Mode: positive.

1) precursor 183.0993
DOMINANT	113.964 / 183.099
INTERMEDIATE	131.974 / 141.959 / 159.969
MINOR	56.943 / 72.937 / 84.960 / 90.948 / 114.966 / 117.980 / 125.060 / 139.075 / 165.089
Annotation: Reads as inorganic or metal-containing ion. Retention time: 0.8 min.

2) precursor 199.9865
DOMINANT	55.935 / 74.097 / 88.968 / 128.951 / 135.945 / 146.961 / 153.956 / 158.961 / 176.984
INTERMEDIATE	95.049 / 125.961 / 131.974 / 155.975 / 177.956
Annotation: Reads as inorganic or metal-containing ion. Retention time: 0.9 min.

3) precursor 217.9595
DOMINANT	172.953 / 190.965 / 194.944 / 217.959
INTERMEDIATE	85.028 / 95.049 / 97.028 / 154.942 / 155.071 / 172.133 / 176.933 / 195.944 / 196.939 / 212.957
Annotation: Probably not a sample metabolite as such: iron adduct ion, FeC8H6N2S+. Retention time: 0.7 min.

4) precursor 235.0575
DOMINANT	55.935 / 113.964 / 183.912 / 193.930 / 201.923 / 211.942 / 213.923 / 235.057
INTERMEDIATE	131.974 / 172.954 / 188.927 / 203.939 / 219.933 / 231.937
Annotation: Reads as inorganic or metal-containing ion. A better scan would help confirm this. Retention time: 0.7 min.

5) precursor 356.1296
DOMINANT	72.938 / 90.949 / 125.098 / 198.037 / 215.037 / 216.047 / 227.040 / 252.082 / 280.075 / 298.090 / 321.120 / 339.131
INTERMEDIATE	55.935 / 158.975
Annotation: Probably not a sample metabolite as such: iron adduct ion, FeC16H28O5+. Retention time: 0.8 min.

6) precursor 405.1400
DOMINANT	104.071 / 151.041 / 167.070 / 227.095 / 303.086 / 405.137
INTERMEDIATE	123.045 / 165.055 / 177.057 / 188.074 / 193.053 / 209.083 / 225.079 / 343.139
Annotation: Ion formula probably C15H26NaO11+. Another ion of the same compound would help confirm this. Retention time: 0.7 min.
Peak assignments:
123.045 C7H7O2+
165.055 C9H9O3+
167.070 C9H11O3+
343.139 C14H24NaO8+ (loss of CH2O3)
405.137 C15H26NaO11+ precursor

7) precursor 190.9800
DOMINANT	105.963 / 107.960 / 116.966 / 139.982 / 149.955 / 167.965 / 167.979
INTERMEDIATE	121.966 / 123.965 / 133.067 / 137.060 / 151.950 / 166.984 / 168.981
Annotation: Reads as inorganic or metal-containing ion. Retention time: 0.7 min.

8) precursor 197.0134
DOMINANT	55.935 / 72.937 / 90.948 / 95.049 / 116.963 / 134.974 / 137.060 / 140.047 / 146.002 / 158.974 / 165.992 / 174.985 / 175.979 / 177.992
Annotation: Reads as inorganic or metal-containing ion. Retention time: 0.8 min.

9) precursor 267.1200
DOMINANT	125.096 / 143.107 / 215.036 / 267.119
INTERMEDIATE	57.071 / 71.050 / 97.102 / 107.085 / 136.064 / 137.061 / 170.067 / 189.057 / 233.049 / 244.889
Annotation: Small ions: 97.102 C7H13+, 57.071 C4H9+. No confident formula. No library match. Retention time: 0.8 min.

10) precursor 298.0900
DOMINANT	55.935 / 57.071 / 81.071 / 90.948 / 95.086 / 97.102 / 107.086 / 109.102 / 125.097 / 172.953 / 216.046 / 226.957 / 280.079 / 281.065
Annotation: Mass differences fit NH3 to 281.065, H2O to 280.079. Small ions: 107.086 C8H11+, 97.102 C7H13+, 95.086 C7H11+, 81.071 C6H9+, 57.071 C4H9+. No confident formula. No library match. Retention time: 0.9 min.

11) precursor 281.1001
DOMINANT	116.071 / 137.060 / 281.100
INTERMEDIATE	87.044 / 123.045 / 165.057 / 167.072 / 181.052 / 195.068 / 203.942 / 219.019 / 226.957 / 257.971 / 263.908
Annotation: Small ions: 116.071 C5H10NO2+, 87.044 C4H7O2+. No confident formula. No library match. Retention time: 0.7 min.

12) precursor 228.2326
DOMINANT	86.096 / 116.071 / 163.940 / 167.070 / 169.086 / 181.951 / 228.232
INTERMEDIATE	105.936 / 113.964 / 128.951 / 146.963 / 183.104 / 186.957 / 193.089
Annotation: Ion formula probably C14H30NO+. A better scan would help confirm this. Some main peaks are unassigned, so the spectrum may be mixed. Retention time: 0.8 min.

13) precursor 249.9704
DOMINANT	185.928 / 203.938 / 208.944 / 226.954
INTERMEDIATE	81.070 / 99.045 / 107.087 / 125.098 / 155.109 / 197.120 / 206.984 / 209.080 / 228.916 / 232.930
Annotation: Reads as inorganic or metal-containing ion. Retention time: 0.8 min.

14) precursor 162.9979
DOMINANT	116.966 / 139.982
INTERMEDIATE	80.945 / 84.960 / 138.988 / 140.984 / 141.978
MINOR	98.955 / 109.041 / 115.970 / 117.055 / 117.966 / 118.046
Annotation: Reads as inorganic or metal-containing ion. Retention time: 0.8 min.

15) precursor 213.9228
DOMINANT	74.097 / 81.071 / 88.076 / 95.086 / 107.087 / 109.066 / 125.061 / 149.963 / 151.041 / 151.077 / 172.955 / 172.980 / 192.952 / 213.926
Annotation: Reads as inorganic or metal-containing ion. A better scan would help confirm this. Retention time: 0.9 min.

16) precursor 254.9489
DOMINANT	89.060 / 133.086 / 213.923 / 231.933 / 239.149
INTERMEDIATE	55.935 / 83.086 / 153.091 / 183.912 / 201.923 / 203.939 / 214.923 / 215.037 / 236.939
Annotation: Reads as inorganic or metal-containing ion. Retention time: 0.9 min.

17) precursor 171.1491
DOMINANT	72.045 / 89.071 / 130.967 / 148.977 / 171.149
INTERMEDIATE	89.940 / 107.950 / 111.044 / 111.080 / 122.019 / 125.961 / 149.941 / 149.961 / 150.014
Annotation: Ion formula probably C9H19N2O+. Some main peaks are unassigned, so the spectrum may be mixed. Retention time: 0.7 min.

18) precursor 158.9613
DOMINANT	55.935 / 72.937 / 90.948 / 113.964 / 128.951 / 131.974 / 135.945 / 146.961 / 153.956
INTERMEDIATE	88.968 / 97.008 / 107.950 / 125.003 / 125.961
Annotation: Reads as inorganic or metal-containing ion. Retention time: 0.8 min.

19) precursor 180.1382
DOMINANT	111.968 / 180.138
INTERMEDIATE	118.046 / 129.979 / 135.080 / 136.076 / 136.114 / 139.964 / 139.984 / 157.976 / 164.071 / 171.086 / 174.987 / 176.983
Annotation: Ion formula probably C11H18NO+. Retention time: 0.8 min.

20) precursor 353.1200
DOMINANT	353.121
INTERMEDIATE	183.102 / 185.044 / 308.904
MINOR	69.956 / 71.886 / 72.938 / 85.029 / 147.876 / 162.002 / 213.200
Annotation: The ion is C15H22NaO8+. Another ion of the same compound would help confirm this. Retention time: 0.9 min.

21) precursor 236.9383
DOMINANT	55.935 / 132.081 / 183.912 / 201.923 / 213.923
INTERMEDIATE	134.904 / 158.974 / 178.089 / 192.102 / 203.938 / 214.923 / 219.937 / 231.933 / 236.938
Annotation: Reads as inorganic or metal-containing ion. Retention time: 0.8 min.

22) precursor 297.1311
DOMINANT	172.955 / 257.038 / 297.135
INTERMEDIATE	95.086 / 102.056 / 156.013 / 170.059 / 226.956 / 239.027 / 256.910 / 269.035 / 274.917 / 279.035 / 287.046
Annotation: Small ions: 102.056 C4H8NO2+, 95.086 C7H11+. No confident formula. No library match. Retention time: 0.8 min.

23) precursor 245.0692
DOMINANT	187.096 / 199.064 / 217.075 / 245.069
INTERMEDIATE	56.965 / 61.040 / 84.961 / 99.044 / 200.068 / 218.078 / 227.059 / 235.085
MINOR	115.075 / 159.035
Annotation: Mass differences fit H2O to 227.059, CO to 217.075, CH2O2 to 199.064. Ranked ion formulas (unconfirmed): C8H13N4O3S+ (71% of fragment height). The first would be C8H12N4O3S as [M+H]+. Under C8H13N4O3S+: fragments: 227.059 C8H11N4O2S+, 217.075 C7H13N4O2S+, 199.064 C7H11N4OS+, 115.075 C6H11O2+, 99.044 C5H7O2+. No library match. Retention time: 0.8 min.

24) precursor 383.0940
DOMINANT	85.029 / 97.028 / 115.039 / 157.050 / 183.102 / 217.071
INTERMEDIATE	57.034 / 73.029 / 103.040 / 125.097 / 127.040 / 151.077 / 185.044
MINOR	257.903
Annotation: [M+Na]+ of C15H20O10; probably Benzoic acid + 1O, 2MeO, O-Hex, COc1cc(C(=O)OC2OC(CO)C(O)C(O)C2O)cc(OC)c1O or a near isomer. A better scan would help confirm this. Retention time: 0.9 min.
Candidates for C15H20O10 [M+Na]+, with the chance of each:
Benzoic acid + 1O, 2MeO, O-Hex, COc1cc(C(=O)OC2OC(CO)C(O)C(O)C2O)cc(OC)c1O 11%
Glucosyringic acid, COc1cc(C(=O)O)cc(OC)c1OC1OC(CO)C(O)C(O)C1O 3%
something else 86%
Peak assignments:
57.034 C3H5O+
73.029 C3H5O2+
85.029 C4H5O2+
97.028 C5H5O2+
103.040 C4H7O3+
115.039 C5H7O3+
127.040 C6H7O3+
157.050 C7H9O4+
183.102 C10H15O3+
217.071 C9H13O6+

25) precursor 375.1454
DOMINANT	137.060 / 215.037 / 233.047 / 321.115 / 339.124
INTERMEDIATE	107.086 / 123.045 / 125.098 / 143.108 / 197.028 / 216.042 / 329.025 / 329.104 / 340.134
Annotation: C12H24N4NaO8+; most likely C6H12N2O4 as [2M+Na]+. No structure assigned. Another ion of the same compound would help confirm this. Retention time: 0.8 min.
Peak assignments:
107.086 C8H11+
123.045 C7H7O2+
137.060 C8H9O2+
215.037 C4H8N4NaO5+
233.047 C4H10N4NaO6+
329.104 C10H18N4NaO7+ (loss of C2H6O)

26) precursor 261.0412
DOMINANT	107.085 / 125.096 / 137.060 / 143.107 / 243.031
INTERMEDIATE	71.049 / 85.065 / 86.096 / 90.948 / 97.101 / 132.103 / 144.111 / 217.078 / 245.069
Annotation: Mass differences fit H2O to 243.031. Small ions: 107.085 C8H11+. No confident formula. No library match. Retention time: 0.8 min.

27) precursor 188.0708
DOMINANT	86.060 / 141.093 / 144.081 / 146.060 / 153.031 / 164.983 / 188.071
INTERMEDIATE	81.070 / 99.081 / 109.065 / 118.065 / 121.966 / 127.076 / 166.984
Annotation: Ion formula probably C11H10NO2+. Retention time: 0.7 min.

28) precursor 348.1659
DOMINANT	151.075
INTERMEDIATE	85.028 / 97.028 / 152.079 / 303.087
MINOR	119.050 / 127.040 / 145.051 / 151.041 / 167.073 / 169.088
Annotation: [M+NH4]+ of C15H22O8; probably COc1cc(CCO)ccc1OC1OC(CO)C(O)C(O)C1O or a near isomer. A better scan would help confirm this. Retention time: 0.9 min.
Candidates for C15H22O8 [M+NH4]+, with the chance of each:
COc1cc(CCO)ccc1OC1OC(CO)C(O)C(O)C1O 11%
COc1cc(CCOC2OC(CO)C(O)C(O)C2O)ccc1O 7%
COc1ccc(CCO)cc1OC1OC(CO)C(O)C(O)C1O (in silico) 3%
something else 79%
Peak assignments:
85.028 C4H5O2+
97.028 C5H5O2+
151.075 C9H11O2+

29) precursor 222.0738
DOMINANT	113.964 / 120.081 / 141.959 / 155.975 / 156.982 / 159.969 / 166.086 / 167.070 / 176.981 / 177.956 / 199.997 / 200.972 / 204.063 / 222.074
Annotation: Ion formula probably C9H13NNaO4+. Some main peaks are unassigned, so the spectrum may be mixed. Retention time: 0.7 min.

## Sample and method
Sample origin: Homo sapiens
MS platform: Q Exactive
Preparation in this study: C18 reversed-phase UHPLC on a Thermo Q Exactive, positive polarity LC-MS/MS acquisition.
Material: feces
Method: C18 RP-UHPLC, positive mode, Q Exactive
Title: ONR HumanStudy
